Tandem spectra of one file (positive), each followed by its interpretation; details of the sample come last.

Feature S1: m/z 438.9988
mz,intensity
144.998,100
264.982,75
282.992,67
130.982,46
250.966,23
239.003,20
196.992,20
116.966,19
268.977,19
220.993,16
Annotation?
Candidate ion formulas, none certain: C17H13O10P2+, score 0.24. tR 42 s.

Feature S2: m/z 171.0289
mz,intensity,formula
139.003,100,
111.008,73,C5H3O3+
148.977,23,
89.071,17,
129.018,14,C5H5O4+
157.013,11,C6H5O5+
130.966,11,
140.006,8,
139.039,8,
150.014,7,
What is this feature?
C7H7O5+; most likely C7H6O5 as [M+H]+. No structure assigned. (p = 0.83). tR 36 s.
Possible structures for C7H6O5 [M+H]+ (probability): methyl 2-(2,5-dioxofuran-3-yl)acetate, COC(=O)CC1=CC(=O)OC1=O (0.35) | not listed (0.65)

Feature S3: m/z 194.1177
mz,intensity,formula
194.118,100,C11H16NO2+ (precursor)
135.044,51,C8H7O2+
166.050,17,
178.050,14,
150.055,9,C8H8NO2+
89.060,6,
153.055,6,
113.964,6,
136.047,5,
136.076,5,C8H10NO+
Best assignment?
C11H16NO2+; most likely C11H15NO2 as [M+H]+. No structure assigned. (p = 0.71). tR 36 s.

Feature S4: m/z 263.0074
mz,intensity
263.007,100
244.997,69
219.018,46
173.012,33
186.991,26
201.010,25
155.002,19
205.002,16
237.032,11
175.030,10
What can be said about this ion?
Likely iron adduct ion: FeC5H11N4O5+. (p = 0.83). tR 39 s.

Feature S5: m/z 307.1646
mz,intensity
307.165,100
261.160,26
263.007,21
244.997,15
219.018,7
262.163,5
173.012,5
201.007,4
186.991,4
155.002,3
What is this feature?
Likely calcium adduct ion: CaC10H27N4O4+. (p = 0.60). tR 41 s.

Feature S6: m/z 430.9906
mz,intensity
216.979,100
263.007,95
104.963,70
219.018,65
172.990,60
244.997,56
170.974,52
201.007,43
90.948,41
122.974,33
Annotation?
Candidate ion formulas, none certain: C9H12N4O12PS+, score 0.08. tR 42 s.

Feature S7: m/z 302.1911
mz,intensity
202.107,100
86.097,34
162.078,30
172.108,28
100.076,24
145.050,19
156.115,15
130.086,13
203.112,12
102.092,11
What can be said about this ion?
Small ions: 130.086 C6H12NO2+, 102.092 C5H12NO+, 86.097 C5H12N+. Often a marker: 86.097 (leucine or isoleucine immonium); isomers are possible. tR 35 s.

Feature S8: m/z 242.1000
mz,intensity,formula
242.100,100,C9H17NNaO5+ (precursor)
112.037,11,C3H7NNaO2+
224.089,9,C9H15NNaO4+
153.052,8,C6H10NaO3+
218.980,6,
219.021,3,
175.030,3,
203.056,3,
220.976,1,
177.981,1,
Which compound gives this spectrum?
[M+Na]+ of C9H17NO5; probably pantothenic acid, CC(C)(CO)C(O)C(=O)NCCC(=O)O or a near isomer. (p = 0.89). tR 37 s.
Possible structures for C9H17NO5 [M+Na]+ (probability): pantothenic acid, CC(C)(CO)C(O)C(=O)NCCC(=O)O (0.47) | not listed (0.53)

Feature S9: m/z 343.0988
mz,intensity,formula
181.047,100,C7H10NaO4+
180.063,41,
165.112,15,C7H17O4+
103.075,9,C5H11O2+
182.051,9,
181.068,7,
185.045,6,C8H9O5+
85.029,5,C4H5O2+
116.072,4,
89.060,4,
Annotation?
Ion formula probably C13H20NaO9+. (p = 0.65). tR 33 s.

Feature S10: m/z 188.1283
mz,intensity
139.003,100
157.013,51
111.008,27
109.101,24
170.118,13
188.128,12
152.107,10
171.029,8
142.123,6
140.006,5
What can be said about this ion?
Ion formula probably C9H18NO3+. Some main peaks are unassigned, so the spectrum may be mixed. tR 31 s.

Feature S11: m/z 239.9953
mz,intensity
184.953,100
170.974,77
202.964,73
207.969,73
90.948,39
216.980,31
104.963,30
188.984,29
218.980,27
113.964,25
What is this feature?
Likely inorganic or metal-containing ion. (p = 0.80). tR 39 s.

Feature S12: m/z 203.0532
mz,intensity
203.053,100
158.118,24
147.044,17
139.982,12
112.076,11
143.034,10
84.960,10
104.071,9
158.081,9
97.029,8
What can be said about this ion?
Unknown. tR 30 s.

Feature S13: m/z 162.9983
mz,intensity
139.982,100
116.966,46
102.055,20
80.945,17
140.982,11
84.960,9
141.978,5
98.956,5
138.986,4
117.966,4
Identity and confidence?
Likely inorganic or metal-containing ion. (p = 0.80). tR 33 s.

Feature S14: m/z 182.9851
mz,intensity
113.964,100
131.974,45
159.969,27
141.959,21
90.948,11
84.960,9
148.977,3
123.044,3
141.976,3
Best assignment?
Likely inorganic or metal-containing ion. (p = 0.80). tR 34 s.

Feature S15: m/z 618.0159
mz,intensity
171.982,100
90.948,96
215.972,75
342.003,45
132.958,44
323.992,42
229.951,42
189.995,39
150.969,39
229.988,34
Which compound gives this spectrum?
Likely inorganic or metal-containing ion. (p = 0.80). tR 40 s.

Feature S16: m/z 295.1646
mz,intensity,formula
295.165,100,C15H23N2O4+ (precursor)
86.097,90,C5H12N+
186.991,10,
158.997,8,
205.002,6,
162.091,6,C10H12NO+
87.100,6,
190.086,5,C11H12NO2+
230.981,5,
249.160,4,C14H21N2O2+
Best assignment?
[M+H]+ of C15H22N2O4; a weak lead is H-Leu-Tyr-OH, CC(C)CC(N)C(=O)NC(Cc1ccc(O)cc1)C(=O)O or something close to it. This scan alone may not settle the call. (p = 0.51). tR 41 s.
Possible structures for C15H22N2O4 [M+H]+ (probability): H-Leu-Tyr-OH, CC(C)CC(N)C(=O)NC(Cc1ccc(O)cc1)C(=O)O (0.11) | Ile-Tyr, CCC(C)C(N)C(=O)NC(Cc1ccc(O)cc1)C(=O)O (0.08) | not listed (0.81)

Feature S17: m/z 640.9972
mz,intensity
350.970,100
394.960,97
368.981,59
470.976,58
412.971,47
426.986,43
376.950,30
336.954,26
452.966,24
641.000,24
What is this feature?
Likely inorganic or metal-containing ion. (p = 0.80). tR 40 s.

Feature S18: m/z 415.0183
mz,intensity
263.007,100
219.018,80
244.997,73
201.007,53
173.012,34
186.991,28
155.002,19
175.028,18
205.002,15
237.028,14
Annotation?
Likely metal adduct ion. (p = 0.69). tR 41 s.

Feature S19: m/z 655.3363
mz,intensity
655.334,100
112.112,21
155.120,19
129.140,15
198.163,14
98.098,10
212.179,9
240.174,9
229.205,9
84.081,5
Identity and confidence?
Small ions: 112.112 C7H14N+, 84.081 C5H10N+. Often a marker: 84.081 (lysine or pipecolate immonium); isomers are possible. tR 33 s.

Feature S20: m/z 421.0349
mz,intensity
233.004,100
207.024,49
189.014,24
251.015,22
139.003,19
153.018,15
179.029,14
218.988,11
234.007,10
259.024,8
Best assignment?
Candidate ion formulas, none certain: C17H13N2O9S+, score 0.37; C12H18N2NaO9S2+, score 0.34. tR 40 s.

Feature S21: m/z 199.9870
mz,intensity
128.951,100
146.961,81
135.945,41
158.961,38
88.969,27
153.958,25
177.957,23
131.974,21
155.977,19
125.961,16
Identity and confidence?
Likely inorganic or metal-containing ion. (p = 0.80). tR 35 s.

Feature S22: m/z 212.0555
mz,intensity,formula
139.039,100,C7H7O3+
138.055,76,C7H8NO2+
110.060,52,C6H8NO+
111.044,36,C6H7O2+
166.050,28,C8H8NO3+
140.042,11,
88.076,7,
186.992,6,
139.061,5,
158.999,4,
Identity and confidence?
[M+H]+ of C9H9NO5, probably DIMBOA, COc1ccc2c(c1)OC(O)C(=O)N2O. (p = 0.74). tR 37 s.
Possible structures for C9H9NO5 [M+H]+ (probability): DIMBOA, COc1ccc2c(c1)OC(O)C(=O)N2O (0.74) | 2,5-dihydroxy-7-methoxy-4H-1,4-benzoxazin-3-one, COc1cc(O)c2c(c1)OC(O)C(=O)N2 (0.03) | not listed (0.23)

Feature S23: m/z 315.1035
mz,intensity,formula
153.053,100,C6H10NaO3+
315.104,74,C12H20NaO8+ (precursor)
195.065,19,C10H11O4+
185.043,13,C6H10NaO5+
154.058,8,
292.053,7,
258.953,7,
86.097,6,
122.028,6,
273.097,3,
Annotation?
Ion formula probably C12H20NaO8+. This scan alone may not settle the call. (p = 0.69). tR 34 s.

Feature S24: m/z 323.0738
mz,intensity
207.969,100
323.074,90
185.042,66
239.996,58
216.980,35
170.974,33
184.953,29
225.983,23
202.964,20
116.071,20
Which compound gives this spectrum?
Ion formula probably C13H16NaO8+. Some main peaks are unassigned, so the spectrum may be mixed. tR 43 s.

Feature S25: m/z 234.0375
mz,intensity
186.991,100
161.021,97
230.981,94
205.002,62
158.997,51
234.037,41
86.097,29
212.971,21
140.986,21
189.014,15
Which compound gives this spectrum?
Composition C9H9NNaO5+; not identified further. Another ion of the same compound would help confirm this. Some main peaks are unassigned, so the spectrum may be mixed. tR 40 s.

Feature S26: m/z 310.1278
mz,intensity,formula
292.117,100,C15H18NO5+
105.018,98,C3H5O4+
127.039,96,C6H7O3+
85.029,85,C4H5O2+
264.123,69,C14H18NO4+
120.081,66,C8H10N+
310.128,61,C15H20NO6+ (precursor)
97.028,55,C5H5O2+
132.081,47,C9H10N+
166.086,44,C9H12NO2+
Best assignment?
Ion formula probably C15H20NO6+. (p = 0.79). tR 32 s.

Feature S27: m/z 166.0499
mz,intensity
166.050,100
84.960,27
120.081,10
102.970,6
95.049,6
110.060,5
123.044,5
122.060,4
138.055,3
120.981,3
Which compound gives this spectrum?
Composition C8H8NO3+; not identified further. This scan alone may not settle the call. tR 42 s.

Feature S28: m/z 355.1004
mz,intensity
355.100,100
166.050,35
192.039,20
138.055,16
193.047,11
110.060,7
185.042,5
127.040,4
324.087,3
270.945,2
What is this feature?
Composition C14H20NaO9+; not identified further. tR 35 s.

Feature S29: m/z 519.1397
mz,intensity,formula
177.033,100,
171.011,97,C7H7O3S+
196.043,65,C9H10NO2S+
130.050,37,C5H8NO3+
210.022,33,C9H8NO3S+
198.025,32,C4H8NO8+
299.068,29,C12H15N2O5S+
317.081,25,C12H17N2O6S+
251.048,23,
179.049,23,
Identity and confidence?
C19H27N4O11S+; most likely C19H26N4O11S as [M+H]+. No structure assigned. (p = 0.81). tR 36 s.

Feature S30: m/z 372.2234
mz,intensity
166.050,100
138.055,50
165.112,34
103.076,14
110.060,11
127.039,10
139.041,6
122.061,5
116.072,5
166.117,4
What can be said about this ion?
Small ions: 127.039 C6H7O3+, 122.061 C7H8NO+, 110.060 C6H8NO+. tR 37 s.

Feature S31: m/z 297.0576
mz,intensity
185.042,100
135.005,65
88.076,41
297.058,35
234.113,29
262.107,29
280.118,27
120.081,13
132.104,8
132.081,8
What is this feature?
Precursor loses C6H10O5 to 135.005. Small ions: 88.076 C4H10NO+. Candidate ion formulas, none certain: C9H17N2O5S2+, score 0.09. tR 32 s.

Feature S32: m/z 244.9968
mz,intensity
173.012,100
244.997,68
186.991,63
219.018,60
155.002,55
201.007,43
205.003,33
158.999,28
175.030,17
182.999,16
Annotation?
Likely metal adduct ion. (p = 0.51). tR 39 s.

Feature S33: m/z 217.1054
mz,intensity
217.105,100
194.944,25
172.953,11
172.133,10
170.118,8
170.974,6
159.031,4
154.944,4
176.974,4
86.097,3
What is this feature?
Likely inorganic or metal-containing ion. This scan alone may not settle the call. (p = 0.78). tR 34 s.

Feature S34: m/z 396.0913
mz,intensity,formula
231.048,100,C7H12NaO7+
396.090,97,C15H19NNaO10+ (precursor)
281.149,74,
229.991,9,C5H5NNaO8+
160.039,8,C9H6NO2+
263.010,4,
232.055,4,
311.165,4,
86.097,4,
219.020,4,
Identity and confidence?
[M+Na]+ of C15H19NO10; probably DIMBOA + O-Hex, COc1ccc2c(c1)OC(OC1OC(CO)C(O)C(O)C1O)C(=O)N2O or a near isomer. This scan alone may not settle the call. (p = 0.78). tR 39 s.
Possible structures for C15H19NO10 [M+Na]+ (probability): DIMBOA + O-Hex, COc1ccc2c(c1)OC(OC1OC(CO)C(O)C(O)C1O)C(=O)N2O (0.78) | not listed (0.22)

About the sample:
Sample origin: Zea mays
MS platform: Q-Exactive
Preparation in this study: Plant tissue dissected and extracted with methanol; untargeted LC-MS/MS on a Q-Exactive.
Material: corn plant tissue
Treatment: untreated control
Extract: methanol
Dataset: Corn-Bacillus Interaction V
Repository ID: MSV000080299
